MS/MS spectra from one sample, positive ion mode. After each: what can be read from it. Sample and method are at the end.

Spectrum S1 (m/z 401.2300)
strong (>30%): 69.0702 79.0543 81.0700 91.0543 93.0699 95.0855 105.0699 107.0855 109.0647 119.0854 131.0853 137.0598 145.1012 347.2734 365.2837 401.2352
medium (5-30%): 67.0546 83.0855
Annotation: Fragments with one fitting formula: 145.1012 C11H13+, 131.0853 C10H11+, 119.0854 C9H11+, 109.0647 C7H9O+, 107.0855 C8H11+, 105.0699 C8H9+, 95.0855 C7H11+, 93.0699 C7H9+, 91.0543 C7H7+, 83.0855 C6H11+, 81.0700 C6H9+, 79.0543 C6H7+, 69.0702 C5H9+, 67.0546 C5H7+. Candidate ion formulas, none certain: C24H33O5+, score 0.22. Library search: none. Elutes at 3.0 min.

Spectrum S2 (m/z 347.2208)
strong (>30%): 105.0699 [C8H9+] 188.0705
medium (5-30%): 67.0545 [C5H7+] 79.0544 [C6H7+] 81.0700 [C6H9+] 91.0542 [C7H7+] 93.0698 [C7H9+] 95.0855 [C7H11+] 107.0855 [C8H11+] 109.0648 [C7H9O+] 117.0697 [C9H9+] 119.0854 [C9H11+] 121.1009 [C9H13+] 133.1010 [C10H13+] 216.0657 233.1900 [C16H25O+] 265.1951 [C20H25+ (CH6O4 lost)] 347.2212 [C21H31O4+ precursor]
Annotation: Likely formula C21H30O4 ([M+H]+, ion C21H31O4+). Elutes at 3.0 min.
Chance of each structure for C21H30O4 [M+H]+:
  0.12 Corticosterone, CC12CCC(=O)C=C1CCC1C2C(O)CC2(C)C(C(=O)CO)CCC12
  0.03 O=C(O)CC1(O)CCCC(C=CC(O)CCCCc2ccccc2)C1
  0.85 none of these

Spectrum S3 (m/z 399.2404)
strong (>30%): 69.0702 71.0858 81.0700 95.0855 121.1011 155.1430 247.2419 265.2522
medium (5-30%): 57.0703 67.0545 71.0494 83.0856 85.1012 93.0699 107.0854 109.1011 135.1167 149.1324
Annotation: Fragments with one fitting formula: 155.1430 C10H19O+, 149.1324 C11H17+, 135.1167 C10H15+, 121.1011 C9H13+, 109.1011 C8H13+, 107.0854 C8H11+, 95.0855 C7H11+, 93.0699 C7H9+, 85.1012 C6H13+, 83.0856 C6H11+, 81.0700 C6H9+, 71.0858 C5H11+, 71.0494 C4H7O+, 69.0702 C5H9+, 67.0545 C5H7+, 57.0703 C4H9+. No confident formula. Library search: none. Elutes at 3.1 min.

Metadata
Source given for the study: environmental samples
Acquired on: Q Exactive
Preparation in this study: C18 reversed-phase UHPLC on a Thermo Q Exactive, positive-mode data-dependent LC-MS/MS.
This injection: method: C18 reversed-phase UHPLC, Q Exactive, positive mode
Project: EMP 500 Metabolomics
